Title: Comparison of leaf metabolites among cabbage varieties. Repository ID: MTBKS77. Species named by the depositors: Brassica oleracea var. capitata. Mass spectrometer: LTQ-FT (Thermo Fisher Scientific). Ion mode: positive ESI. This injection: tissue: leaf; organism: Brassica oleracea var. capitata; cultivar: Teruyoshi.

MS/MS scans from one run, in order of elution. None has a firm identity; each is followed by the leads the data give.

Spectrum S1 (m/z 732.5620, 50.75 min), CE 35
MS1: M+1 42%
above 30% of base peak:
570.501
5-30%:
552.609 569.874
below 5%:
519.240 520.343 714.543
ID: Tentative composition C40H78NO10+.

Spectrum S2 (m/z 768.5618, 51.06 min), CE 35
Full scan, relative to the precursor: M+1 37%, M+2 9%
above 30% of base peak:
589.552 [C39H73O3+ (C4H5NO7 lost)] 655.200
5-30%:
337.382 [C24H49+] 519.497 540.443 541.284 571.545 [C39H71O2+ (C4H7NO8 lost)] 638.604 656.280 657.096 670.499 [C41H68NO6+ (C2H10O4 lost)] 733.215 739.277 740.552 749.943 750.668 751.577
below 5%:
309.306 514.706 597.574 667.439 [C37H63O10+ (C6H15N lost)] 725.545
ID: Tentative composition C43H78NO10+. This scan alone may not settle the call.

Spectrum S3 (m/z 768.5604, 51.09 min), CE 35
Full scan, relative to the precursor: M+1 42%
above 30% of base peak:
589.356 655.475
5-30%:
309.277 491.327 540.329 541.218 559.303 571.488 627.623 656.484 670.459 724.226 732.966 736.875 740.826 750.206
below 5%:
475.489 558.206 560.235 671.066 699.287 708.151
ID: Tentative composition C43H78NO10+. This scan alone may not settle the call. Some main peaks are unassigned, so the spectrum may be mixed.

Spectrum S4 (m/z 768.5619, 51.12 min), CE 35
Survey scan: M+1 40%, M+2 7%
above 30% of base peak:
571.543 [C39H71O2+ (C4H7NO8 lost)] 589.533 [C42H69O+ (CH9NO9 lost)] 655.523
5-30%:
339.295 349.381 [C25H49+] 491.391 [C27H55O7+] 540.437 541.384 580.166 588.543 626.623 656.491 [C40H66NO6+ (C3H12O4 lost)] 658.636 670.501 [C41H68NO6+ (C2H10O4 lost)] 722.554 [C42H76NO8+ (CH2O2 lost)] 723.421 733.273 740.653 749.413 750.395 751.373
below 5%:
657.607
ID: Tentatively the lipid HexCer 37:4;O4 (C43H77NO10, [M+H]+). This scan alone may not settle the call.

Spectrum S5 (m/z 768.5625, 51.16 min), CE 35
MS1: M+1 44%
above 30% of base peak:
589.448 [C36H61O6+ (C7H17NO4 lost)] 655.339
5-30%:
337.341 491.182 497.260 540.280 541.541 559.373 571.486 [C41H63O+ (C2H15NO9 lost)] 588.342 624.640 627.636 637.465 [C37H65O8+ (C6H13NO2 lost)] 643.173 656.456 668.952 670.370 723.269 724.758 740.616 749.763 750.627
ID: Tentatively the lipid HexCer 37:4;O4 (C43H77NO10, [M+H]+). This scan alone may not settle the call.

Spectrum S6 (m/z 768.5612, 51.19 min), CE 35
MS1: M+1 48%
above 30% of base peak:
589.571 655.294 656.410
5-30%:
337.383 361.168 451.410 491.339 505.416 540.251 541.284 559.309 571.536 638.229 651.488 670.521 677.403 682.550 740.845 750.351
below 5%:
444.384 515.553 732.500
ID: Tentative composition C43H78NO10+. This scan alone may not settle the call. Some main peaks are unassigned, so the spectrum may be mixed.

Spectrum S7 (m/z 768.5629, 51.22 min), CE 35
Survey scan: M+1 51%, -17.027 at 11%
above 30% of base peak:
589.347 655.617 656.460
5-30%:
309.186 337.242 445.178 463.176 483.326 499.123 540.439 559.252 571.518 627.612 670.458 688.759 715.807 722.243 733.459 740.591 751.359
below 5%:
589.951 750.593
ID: Tentative composition C43H78NO10+. This scan alone may not settle the call. Some main peaks are unassigned, so the spectrum may be mixed.

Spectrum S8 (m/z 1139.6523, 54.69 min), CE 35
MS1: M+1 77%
above 30% of base peak:
1081.596 [C58H86KN6O11+ (C2H6N2 lost)] 1121.611
below 5%:
1010.539 1053.639 1111.498
ID: [M+K]+ of C60H92N8O11; a weak lead is Aureobasidin A, CCC(C)C1NC(=O)C2CCCN2C(=O)C(Cc2ccccc2)N(C)C(=O)C(Cc2ccccc2)NC(=O)C(C(C)C)N(C)C(=O)C(C(C)CC)OC(=O)C(C(C)(C)O)N(C)C(=O)C(CC(C)C)NC(=O)C(C(C)C)N(C)C1=O or something close to it. Another ion of the same compound would help confirm this.

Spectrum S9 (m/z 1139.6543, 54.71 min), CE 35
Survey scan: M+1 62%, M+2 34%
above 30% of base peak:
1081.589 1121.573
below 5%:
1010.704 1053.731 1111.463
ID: [M+K]+ of C60H92N8O11; a weak lead is Aureobasidin A, CCC(C)C1NC(=O)C2CCCN2C(=O)C(Cc2ccccc2)N(C)C(=O)C(Cc2ccccc2)NC(=O)C(C(C)C)N(C)C(=O)C(C(C)CC)OC(=O)C(C(C)(C)O)N(C)C(=O)C(CC(C)C)NC(=O)C(C(C)C)N(C)C1=O or something close to it. Another ion of the same compound would help confirm this.

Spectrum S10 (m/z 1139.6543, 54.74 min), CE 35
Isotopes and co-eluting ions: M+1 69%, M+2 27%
above 30% of base peak:
1081.566 [C56H82KN8O11+ (C4H10 lost)] 1121.585
below 5%:
914.466 1010.473 1053.750 1082.500 1111.681
ID: [M+K]+ of C60H92N8O11; a weak lead is Aureobasidin A, CCC(C)C1NC(=O)C2CCCN2C(=O)C(Cc2ccccc2)N(C)C(=O)C(Cc2ccccc2)NC(=O)C(C(C)C)N(C)C(=O)C(C(C)CC)OC(=O)C(C(C)(C)O)N(C)C(=O)C(CC(C)C)NC(=O)C(C(C)C)N(C)C1=O or something close to it. Another ion of the same compound would help confirm this.

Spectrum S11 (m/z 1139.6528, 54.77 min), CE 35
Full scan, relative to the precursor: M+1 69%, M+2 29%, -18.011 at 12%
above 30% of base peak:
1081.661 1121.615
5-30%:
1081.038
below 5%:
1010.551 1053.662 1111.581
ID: [M+K]+ of C60H92N8O11; a weak lead is Aureobasidin A, CCC(C)C1NC(=O)C2CCCN2C(=O)C(Cc2ccccc2)N(C)C(=O)C(Cc2ccccc2)NC(=O)C(C(C)C)N(C)C(=O)C(C(C)CC)OC(=O)C(C(C)(C)O)N(C)C(=O)C(CC(C)C)NC(=O)C(C(C)C)N(C)C1=O or something close to it. Another ion of the same compound would help confirm this.

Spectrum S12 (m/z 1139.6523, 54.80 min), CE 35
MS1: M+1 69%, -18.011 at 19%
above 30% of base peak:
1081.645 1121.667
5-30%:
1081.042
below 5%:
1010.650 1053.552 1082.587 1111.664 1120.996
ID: [M+K]+ of C60H92N8O11; a weak lead is Aureobasidin A, CCC(C)C1NC(=O)C2CCCN2C(=O)C(Cc2ccccc2)N(C)C(=O)C(Cc2ccccc2)NC(=O)C(C(C)C)N(C)C(=O)C(C(C)CC)OC(=O)C(C(C)(C)O)N(C)C(=O)C(CC(C)C)NC(=O)C(C(C)C)N(C)C1=O or something close to it. Another ion of the same compound would help confirm this.

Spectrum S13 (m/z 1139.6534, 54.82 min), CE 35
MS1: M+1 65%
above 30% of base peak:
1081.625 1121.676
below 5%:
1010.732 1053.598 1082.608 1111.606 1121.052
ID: Tentative composition C60H92KN8O11+. Another ion of the same compound would help confirm this.

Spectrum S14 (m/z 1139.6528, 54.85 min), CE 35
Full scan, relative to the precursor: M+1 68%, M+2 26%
above 30% of base peak:
1081.648 [C58H90KN8O9+ (C2H2O2 lost)] 1121.570
5-30%:
1081.028
below 5%:
914.519 1010.516 1053.478 1111.675
ID: [M+K]+ of C60H92N8O11; a weak lead is Aureobasidin A, CCC(C)C1NC(=O)C2CCCN2C(=O)C(Cc2ccccc2)N(C)C(=O)C(Cc2ccccc2)NC(=O)C(C(C)C)N(C)C(=O)C(C(C)CC)OC(=O)C(C(C)(C)O)N(C)C(=O)C(CC(C)C)NC(=O)C(C(C)C)N(C)C1=O or something close to it. Another ion of the same compound would help confirm this.

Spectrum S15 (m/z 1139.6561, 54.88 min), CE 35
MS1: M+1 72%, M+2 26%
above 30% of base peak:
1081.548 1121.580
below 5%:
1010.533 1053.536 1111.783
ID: Tentative composition C60H92KN8O11+. Another ion of the same compound would help confirm this. Some main peaks are unassigned, so the spectrum may be mixed.

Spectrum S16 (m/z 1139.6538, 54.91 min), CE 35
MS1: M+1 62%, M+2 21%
above 30% of base peak:
1081.664 [C60H89N8O10+ (H3KO lost)] 1121.638 [C60H90KN8O10+ (H2O lost)]
5-30%:
1081.034
below 5%:
1010.482 1053.629 1111.770
ID: [M+K]+ of C60H92N8O11; a weak lead is Aureobasidin A, CCC(C)C1NC(=O)C2CCCN2C(=O)C(Cc2ccccc2)N(C)C(=O)C(Cc2ccccc2)NC(=O)C(C(C)C)N(C)C(=O)C(C(C)CC)OC(=O)C(C(C)(C)O)N(C)C(=O)C(CC(C)C)NC(=O)C(C(C)C)N(C)C1=O or something close to it. Another ion of the same compound would help confirm this.

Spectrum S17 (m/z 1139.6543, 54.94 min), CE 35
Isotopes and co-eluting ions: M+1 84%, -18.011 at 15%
above 30% of base peak:
1081.588 1121.642 [C60H90KN8O10+ (H2O lost)]
below 5%:
1010.645 1053.661 1111.675
ID: [M+K]+ of C60H92N8O11; a weak lead is Aureobasidin A, CCC(C)C1NC(=O)C2CCCN2C(=O)C(Cc2ccccc2)N(C)C(=O)C(Cc2ccccc2)NC(=O)C(C(C)C)N(C)C(=O)C(C(C)CC)OC(=O)C(C(C)(C)O)N(C)C(=O)C(CC(C)C)NC(=O)C(C(C)C)N(C)C1=O or something close to it. Another ion of the same compound would help confirm this.

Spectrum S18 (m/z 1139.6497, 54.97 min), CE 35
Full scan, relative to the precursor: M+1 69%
above 30% of base peak:
1081.566 [C56H82KN8O11+ (C4H10 lost)] 1121.666
below 5%:
1010.648 1053.570 1111.458 1121.052
ID: [M+K]+ of C60H92N8O11; a weak lead is Aureobasidin A, CCC(C)C1NC(=O)C2CCCN2C(=O)C(Cc2ccccc2)N(C)C(=O)C(Cc2ccccc2)NC(=O)C(C(C)C)N(C)C(=O)C(C(C)CC)OC(=O)C(C(C)(C)O)N(C)C(=O)C(CC(C)C)NC(=O)C(C(C)C)N(C)C1=O or something close to it. Another ion of the same compound would help confirm this.

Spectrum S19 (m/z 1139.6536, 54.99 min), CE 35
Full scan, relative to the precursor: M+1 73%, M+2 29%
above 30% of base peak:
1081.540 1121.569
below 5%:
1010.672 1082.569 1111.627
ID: Tentative composition C60H92KN8O11+. Another ion of the same compound would help confirm this. Some main peaks are unassigned, so the spectrum may be mixed.

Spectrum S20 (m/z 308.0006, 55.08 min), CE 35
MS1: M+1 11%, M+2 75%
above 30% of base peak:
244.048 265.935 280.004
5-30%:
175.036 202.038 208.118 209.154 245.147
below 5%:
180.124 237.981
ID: Likely inorganic or metal-containing ion. This scan alone may not settle the call.

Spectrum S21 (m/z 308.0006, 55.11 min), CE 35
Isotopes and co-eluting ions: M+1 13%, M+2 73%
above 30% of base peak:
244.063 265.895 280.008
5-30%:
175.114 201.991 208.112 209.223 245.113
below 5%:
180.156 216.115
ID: Likely inorganic or metal-containing ion. This scan alone may not settle the call.

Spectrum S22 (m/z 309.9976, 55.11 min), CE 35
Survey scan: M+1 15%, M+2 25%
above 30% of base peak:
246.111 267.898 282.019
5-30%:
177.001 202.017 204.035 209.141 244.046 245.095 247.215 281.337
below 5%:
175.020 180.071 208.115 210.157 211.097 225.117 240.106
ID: Likely inorganic or metal-containing ion. This scan alone may not settle the call.
